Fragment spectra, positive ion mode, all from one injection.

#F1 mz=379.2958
123.0442	8	C7H7O2+
123.0769	8	C3H11N2O3+
145.1205	9
147.0797	9	C10H11O+
157.1011	12	C12H13+
163.0750	9	C10H11O2+
166.1221	7	C10H16NO+
178.0874	12
199.1179	11
227.1990	8
235.0002	7
240.9718	10
245.1890	25	C17H25O+ loss of C5H14N2O2
290.2107	7	C18H28NO2+ loss of C4H11NO
303.2099	8
307.1727	7
329.8725	8
344.2690	8
349.4338	12
361.2837	62	C22H37N2O2+ loss of H2O
362.2967	7
379.2957	100	C22H39N2O3+ (precursor)
Interpretation: Best ion formula, uncertain: C22H39N2O3+. A better scan would help confirm this. RT 262 s.

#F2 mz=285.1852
107.0827	7
117.0713	5
121.0650	100	C8H9O+ loss of C11H16O
122.0659	10
135.0801	11	C9H11O+ loss of C10H14O
147.1147	15
148.1200	13
151.1114	27	C10H15O+ loss of C9H10O
159.0790	4
159.1185	9
160.0554	5
172.0747	10
173.0972	12
177.1275	13	C12H17O+ loss of C7H8O
211.1131	13
215.0615	5
223.0988	5
229.0254	5
234.1434	5
267.1715	14
269.8254	6
285.1846	84	C19H25O2+ (precursor)
Interpretation: Tentatively Androsta-1,4-Dien-3,17-Dione, CC12C=CC(=O)C=C1CCC1C2CCC2(C)C(=O)CCC12 or a related isomer (C19H24O2, [M+H]+). A better scan would help confirm this. RT 263 s.
Possible structures for C19H24O2 [M+H]+ (probability): Androsta-1,4-Dien-3,17-Dione, CC12C=CC(=O)C=C1CCC1C2CCC2(C)C(=O)CCC12, p=32%; CC12C=CC(=O)C=C1CCC1C2CCC2(C)C(O)=CCC12, p=13%; CC12CCC3C(CCC4=CC(=O)C=CC43C)C1CC(=O)C2, p=8%; CC12C=CC(=O)C=C1CCC1C3CC=CC3(CO)CCC12, p=8%; something else, p=39%

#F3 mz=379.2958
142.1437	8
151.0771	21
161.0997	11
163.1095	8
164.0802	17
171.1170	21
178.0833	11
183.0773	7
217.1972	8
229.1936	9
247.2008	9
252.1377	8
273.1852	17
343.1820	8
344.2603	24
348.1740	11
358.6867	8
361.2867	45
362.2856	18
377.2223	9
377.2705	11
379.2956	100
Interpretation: Best ion formula, uncertain: C22H39N2O3+. A better scan would help confirm this. RT 263 s.

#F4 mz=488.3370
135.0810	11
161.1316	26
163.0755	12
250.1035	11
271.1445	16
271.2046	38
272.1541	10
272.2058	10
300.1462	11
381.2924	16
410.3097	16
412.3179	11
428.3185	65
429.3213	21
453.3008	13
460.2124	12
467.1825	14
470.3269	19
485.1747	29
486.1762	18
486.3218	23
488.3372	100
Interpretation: Best ion formula, uncertain: C29H46NO5+. RT 263 s.

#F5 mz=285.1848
81.0702	4	C6H9+
91.0551	4
107.0870	3
119.0859	4	C9H11+ loss of C10H14O2
121.0643	100	C8H9O+ loss of C11H16O
122.0686	11
133.1010	10	C10H13+ loss of C9H12O2
135.0784	6
147.0780	5
147.1164	28	C11H15+ loss of C8H10O2
148.1230	4
151.1109	24	C10H15O+ loss of C9H10O
152.1143	3
159.0698	6
163.1114	4
171.0766	3
172.0771	3
173.0926	9
245.0974	3
267.1771	14
268.1772	4
285.1862	49	C19H25O2+ (precursor)
Interpretation: Tentatively Androsta-1,4-Dien-3,17-Dione, CC12C=CC(=O)C=C1CCC1C2CCC2(C)C(=O)CCC12 or a related isomer (C19H24O2, [M+H]+). A better scan would help confirm this. RT 264 s.
Possible structures (probability): Androsta-1,4-Dien-3,17-Dione, CC12C=CC(=O)C=C1CCC1C2CCC2(C)C(=O)CCC12 as [M+H]+, p=31%; CC12CCC3C(CCC4=CC(=O)C=CC43C)C1CC(=O)C2 as [M+H]+, p=17%; CC12C=CC(=O)C=C1CCC1C2CCC2(C)C(O)CCC12O as [M+H-H2O]+, p=14%; CC12C=CC(=O)C=C1CCC1C2CCC2(C)C(O)CC(O)C12 as [M+H-H2O]+ (in silico), p=3%; something else, p=35%

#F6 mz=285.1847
93.0742	4
107.0836	5
109.0972	5
121.0643	100	C8H9O+ loss of C11H16O
122.0696	12
133.1004	8	C10H13+ loss of C9H12O2
135.0812	7
145.0701	3
145.0997	5
147.0788	7
147.1149	21
151.1109	18	C10H15O+ loss of C9H10O
152.1150	8
159.0685	3
159.1153	7
160.1195	4
172.0746	5
173.0880	5
267.1746	15	C19H23O+ loss of H2O
268.1772	8
270.1850	12
285.1839	66	C19H25O2+ (precursor)
Interpretation: Tentatively Androsta-1,4-Dien-3,17-Dione, CC12C=CC(=O)C=C1CCC1C2CCC2(C)C(=O)CCC12 or a related isomer (C19H24O2, [M+H]+). A better scan would help confirm this. RT 265 s.
Possible structures for C19H24O2 [M+H]+ (probability): Androsta-1,4-Dien-3,17-Dione, CC12C=CC(=O)C=C1CCC1C2CCC2(C)C(=O)CCC12, p=32%; CC12C=CC(=O)C=C1CCC1C2CCC2(C)C(O)=CCC12, p=13%; CC12CCC3C(CCC4=CC(=O)C=CC43C)C1CC(=O)C2, p=8%; CC12C=CC(=O)C=C1CCC1C3CC=CC3(CO)CCC12, p=8%; something else, p=39%

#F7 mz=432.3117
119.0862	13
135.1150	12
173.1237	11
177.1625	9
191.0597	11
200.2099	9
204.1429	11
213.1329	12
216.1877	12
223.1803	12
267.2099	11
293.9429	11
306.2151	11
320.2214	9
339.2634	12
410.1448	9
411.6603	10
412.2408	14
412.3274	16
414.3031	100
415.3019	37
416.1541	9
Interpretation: Best ion formula, uncertain: C26H42NO4+. Much of the strong signal is not assigned to this ion. RT 265 s.

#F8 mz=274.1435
97.1005	4	C7H13+ loss of C9H7NO3
131.0539	3
132.0358	3
160.0408	6
161.0792	4
174.0544	7	C10H8NO2+ loss of C6H12O
178.0490	100	C9H8NO3+ loss of C7H12
179.0561	6
184.0714	4
201.1722	4
219.9296	3
220.1102	3
228.1313	5
229.1699	6
230.0056	3
240.9436	4
245.0426	3
255.1567	7
256.1339	12	C16H18NO2+ loss of H2O
259.0246	3
272.1895	3
274.1441	19	C16H20NO3+ (precursor)
Interpretation: Ion C16H20NO3+, likely [M+H]+ of C16H19NO3; structure open. RT 267 s.

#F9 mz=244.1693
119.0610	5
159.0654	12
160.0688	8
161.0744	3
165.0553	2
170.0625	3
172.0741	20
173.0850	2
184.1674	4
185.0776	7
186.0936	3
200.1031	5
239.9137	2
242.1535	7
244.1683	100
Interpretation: Ion formula C16H22NO+; adduct and structure open. RT 268 s.

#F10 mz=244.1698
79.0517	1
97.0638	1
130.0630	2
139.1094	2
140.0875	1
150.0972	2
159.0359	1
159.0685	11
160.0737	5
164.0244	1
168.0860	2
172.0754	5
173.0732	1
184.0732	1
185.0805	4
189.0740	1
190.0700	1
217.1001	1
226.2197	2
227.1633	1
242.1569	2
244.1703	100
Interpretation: Ion C16H22NO+, likely [M+H]+ of C16H21NO; structure open. RT 268 s.

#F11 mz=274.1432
97.0952	3
117.0748	4
125.0805	4
132.0423	16
173.1373	4
174.0530	4
175.0685	6
175.1098	3
178.0501	100	C9H8NO3+ loss of C7H12
179.0505	6
180.0342	3
182.0911	3
186.0590	8
198.1504	5
221.1017	4
229.1789	5
231.0862	3
235.1788	5
235.9027	4
255.0804	3
256.1329	17	C16H18NO2+ loss of H2O
257.1249	3
Interpretation: Ion C16H20NO3+, likely [M+H]+ of C16H19NO3; structure open. RT 268 s.

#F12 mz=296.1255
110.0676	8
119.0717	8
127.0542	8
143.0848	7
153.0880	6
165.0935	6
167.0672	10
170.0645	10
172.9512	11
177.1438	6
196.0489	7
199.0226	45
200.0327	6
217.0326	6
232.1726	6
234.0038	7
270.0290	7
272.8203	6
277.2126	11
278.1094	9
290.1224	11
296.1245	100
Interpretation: Ion formula C16H19NNaO3+; adduct and structure open. Another ion of the same compound would help confirm this. RT 268 s.

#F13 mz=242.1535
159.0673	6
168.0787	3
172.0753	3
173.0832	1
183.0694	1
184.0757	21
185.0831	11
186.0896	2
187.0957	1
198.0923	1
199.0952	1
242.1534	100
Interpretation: Tentative formulas, best first: C16H20NO+ 0.93. If right, neutral C16H19NO, [M+H]+. Under C16H20NO+: main product ions: 184.0757 C12H10NO+, 172.0753 C11H10NO+. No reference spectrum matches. RT 270 s.

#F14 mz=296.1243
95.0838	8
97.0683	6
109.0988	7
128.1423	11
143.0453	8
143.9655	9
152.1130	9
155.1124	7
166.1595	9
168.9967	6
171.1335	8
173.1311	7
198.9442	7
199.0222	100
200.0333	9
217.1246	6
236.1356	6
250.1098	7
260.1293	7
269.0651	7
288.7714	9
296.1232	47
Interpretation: Ion formula C16H19NNaO3+; adduct and structure open. Another ion of the same compound would help confirm this. RT 270 s.

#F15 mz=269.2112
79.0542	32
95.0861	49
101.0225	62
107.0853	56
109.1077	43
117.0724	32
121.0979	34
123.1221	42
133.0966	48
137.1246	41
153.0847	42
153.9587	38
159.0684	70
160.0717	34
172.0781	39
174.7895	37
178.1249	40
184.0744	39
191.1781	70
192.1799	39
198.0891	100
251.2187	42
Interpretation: Low-mass fragments fit 107.0853 C8H11+, 101.0225 C4H5O3+, 95.0861 C7H11+, 79.0542 C6H7+. Formula: undetermined. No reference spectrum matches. RT 270 s.

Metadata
Species: Homo sapiens
Instrument: maXis
Study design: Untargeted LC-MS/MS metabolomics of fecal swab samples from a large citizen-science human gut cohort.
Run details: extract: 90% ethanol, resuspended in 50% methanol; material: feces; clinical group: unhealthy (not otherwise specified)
Dataset: AmericanGut3K dataset
